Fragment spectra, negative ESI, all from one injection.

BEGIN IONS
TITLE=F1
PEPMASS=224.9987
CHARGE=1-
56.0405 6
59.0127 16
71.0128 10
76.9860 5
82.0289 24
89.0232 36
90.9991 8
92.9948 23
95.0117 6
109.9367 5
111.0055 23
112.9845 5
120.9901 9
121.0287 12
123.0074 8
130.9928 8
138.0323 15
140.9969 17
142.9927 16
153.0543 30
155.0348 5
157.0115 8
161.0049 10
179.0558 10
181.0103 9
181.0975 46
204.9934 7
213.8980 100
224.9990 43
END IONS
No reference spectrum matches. No confident formula. The spectrum may be mixed. It comes off at 4.8 min. Energy setting: 40.

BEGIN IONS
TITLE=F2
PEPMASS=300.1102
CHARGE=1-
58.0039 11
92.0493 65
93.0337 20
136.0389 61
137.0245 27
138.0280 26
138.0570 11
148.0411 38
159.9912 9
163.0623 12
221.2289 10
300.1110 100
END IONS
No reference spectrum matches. No confident formula. Losses from the precursor: C6H10O5 to 138.0570. It comes off at 4.8 min. Energy setting: 40.

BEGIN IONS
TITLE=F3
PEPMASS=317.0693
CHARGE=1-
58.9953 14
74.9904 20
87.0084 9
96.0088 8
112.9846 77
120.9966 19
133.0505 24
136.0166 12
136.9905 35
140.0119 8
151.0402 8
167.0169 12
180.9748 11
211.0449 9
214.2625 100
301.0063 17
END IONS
Tentative composition C13H15O9-. The selected precursor is its M+2 isotope peak. The spectrum may be mixed. It comes off at 4.8 min. Energy setting: 40.

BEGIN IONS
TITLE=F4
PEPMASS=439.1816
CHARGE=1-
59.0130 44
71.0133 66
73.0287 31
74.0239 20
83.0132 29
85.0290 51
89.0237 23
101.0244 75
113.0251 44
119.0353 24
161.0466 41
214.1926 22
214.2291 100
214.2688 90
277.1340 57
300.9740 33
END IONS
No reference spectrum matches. No confident formula. It comes off at 4.8 min. Energy setting: 40.

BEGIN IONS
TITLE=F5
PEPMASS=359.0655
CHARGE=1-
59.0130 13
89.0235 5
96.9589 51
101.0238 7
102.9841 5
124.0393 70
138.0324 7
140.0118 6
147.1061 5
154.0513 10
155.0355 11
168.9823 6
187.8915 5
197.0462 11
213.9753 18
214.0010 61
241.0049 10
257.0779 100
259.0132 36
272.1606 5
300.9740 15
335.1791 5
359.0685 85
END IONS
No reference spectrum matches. No confident formula. The spectrum may be mixed. It comes off at 4.8 min. Energy setting: 40.

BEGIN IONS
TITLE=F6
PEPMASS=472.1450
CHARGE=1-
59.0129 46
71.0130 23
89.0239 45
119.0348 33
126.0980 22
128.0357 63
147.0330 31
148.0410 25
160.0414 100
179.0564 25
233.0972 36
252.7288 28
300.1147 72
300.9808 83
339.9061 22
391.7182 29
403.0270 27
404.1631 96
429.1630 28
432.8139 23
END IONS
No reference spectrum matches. No confident formula. The spectrum may be mixed. It comes off at 4.8 min. Energy setting: 40.

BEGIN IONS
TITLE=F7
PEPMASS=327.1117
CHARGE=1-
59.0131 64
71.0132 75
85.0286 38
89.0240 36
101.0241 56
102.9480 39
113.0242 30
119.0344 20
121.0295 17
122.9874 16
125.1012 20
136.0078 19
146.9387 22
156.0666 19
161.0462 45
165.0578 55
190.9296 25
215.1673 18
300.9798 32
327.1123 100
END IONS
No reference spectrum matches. Candidate ion formulas, none certain: C14H20N2O5P- 0.21. Losses from the precursor: C6H10O5 to 165.0578. It comes off at 4.8 min. Energy setting: 40.

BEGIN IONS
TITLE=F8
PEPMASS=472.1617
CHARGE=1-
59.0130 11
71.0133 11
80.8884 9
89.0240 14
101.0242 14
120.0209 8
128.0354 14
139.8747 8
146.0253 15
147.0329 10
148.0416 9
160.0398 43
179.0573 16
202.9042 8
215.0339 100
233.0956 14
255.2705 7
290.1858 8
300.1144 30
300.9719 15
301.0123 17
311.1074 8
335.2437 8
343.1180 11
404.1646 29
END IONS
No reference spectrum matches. No confident formula. It comes off at 4.8 min. Energy setting: 40.

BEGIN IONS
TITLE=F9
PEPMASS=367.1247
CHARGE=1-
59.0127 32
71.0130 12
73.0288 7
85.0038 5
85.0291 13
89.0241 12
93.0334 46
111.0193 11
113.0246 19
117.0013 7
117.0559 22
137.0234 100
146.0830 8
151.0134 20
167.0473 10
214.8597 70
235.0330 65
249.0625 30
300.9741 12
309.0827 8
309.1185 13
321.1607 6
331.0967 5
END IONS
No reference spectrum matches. No confident formula. It comes off at 4.8 min. Energy setting: 40.

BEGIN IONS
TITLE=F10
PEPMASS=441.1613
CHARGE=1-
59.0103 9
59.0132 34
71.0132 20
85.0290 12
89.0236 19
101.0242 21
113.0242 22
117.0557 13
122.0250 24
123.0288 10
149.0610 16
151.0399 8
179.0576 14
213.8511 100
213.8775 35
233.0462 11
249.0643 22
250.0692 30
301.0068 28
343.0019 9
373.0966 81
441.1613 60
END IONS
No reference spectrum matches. No confident formula. Losses from the precursor: C5H8 to 373.0966. The spectrum may be mixed. It comes off at 4.9 min. Energy setting: 40.

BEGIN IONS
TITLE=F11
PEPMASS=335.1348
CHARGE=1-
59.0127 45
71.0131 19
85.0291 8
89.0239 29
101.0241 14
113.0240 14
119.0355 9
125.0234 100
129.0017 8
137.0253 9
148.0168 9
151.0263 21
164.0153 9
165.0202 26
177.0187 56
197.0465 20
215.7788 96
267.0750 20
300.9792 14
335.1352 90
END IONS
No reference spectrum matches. No confident formula. The spectrum may be mixed. It comes off at 4.9 min. Energy setting: 40.

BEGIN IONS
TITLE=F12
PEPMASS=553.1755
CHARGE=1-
63.9093 33
89.0243 41 C3H5O3-
112.9854 70 C2H2NaO4-
113.0246 32 C5H5O3-
159.1821 32
197.8446 33
300.9965 100
323.7048 37
380.2905 33
471.7865 35
END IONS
Tentative composition C20H34NaO16-. This ion alone may not settle the call. (p = 0.63). It comes off at 4.9 min. Energy setting: 40.

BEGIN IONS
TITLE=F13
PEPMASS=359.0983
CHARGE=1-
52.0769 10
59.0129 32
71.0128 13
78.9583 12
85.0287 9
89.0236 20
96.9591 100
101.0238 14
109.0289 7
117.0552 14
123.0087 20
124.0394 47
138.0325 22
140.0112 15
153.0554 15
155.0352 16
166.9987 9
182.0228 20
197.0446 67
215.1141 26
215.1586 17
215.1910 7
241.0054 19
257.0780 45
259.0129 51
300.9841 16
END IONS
The ion is C15H19O10-. The spectrum may be mixed. It comes off at 4.9 min. Energy setting: 40.

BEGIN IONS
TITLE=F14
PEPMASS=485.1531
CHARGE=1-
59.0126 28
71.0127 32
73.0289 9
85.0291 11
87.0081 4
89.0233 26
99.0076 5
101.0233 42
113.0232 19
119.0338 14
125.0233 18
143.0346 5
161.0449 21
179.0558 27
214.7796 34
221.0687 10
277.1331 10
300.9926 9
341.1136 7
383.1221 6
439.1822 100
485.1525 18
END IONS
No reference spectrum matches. No confident formula. The spectrum may be mixed. It comes off at 4.9 min. Energy setting: 40.

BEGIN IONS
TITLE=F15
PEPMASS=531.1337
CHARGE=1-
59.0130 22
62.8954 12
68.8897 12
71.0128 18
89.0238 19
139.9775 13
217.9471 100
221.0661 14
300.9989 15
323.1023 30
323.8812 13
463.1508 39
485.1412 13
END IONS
Tentative composition C20H26F3O13-. This ion alone may not settle the call. Some main peaks are unassigned, so the spectrum may be mixed. It comes off at 4.9 min. Energy setting: 40.

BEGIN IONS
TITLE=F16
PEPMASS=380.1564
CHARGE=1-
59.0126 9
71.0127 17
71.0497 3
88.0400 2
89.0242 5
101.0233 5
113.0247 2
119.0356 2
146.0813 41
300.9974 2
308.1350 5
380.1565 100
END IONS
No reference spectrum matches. No confident formula. It comes off at 4.9 min. Energy setting: 40.

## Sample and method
Organism or sample type: Triticum aestivum
Instrument: Thermo Q Exactive HF-X Orbitrap
Study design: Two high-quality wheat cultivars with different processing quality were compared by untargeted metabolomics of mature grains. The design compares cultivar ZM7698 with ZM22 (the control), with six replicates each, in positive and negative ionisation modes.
Extract: 80% methanol
Material: grain
Method: negative polarity, C18
Strain: Zhoumai 22
Run details: sample source: wheat grains
Data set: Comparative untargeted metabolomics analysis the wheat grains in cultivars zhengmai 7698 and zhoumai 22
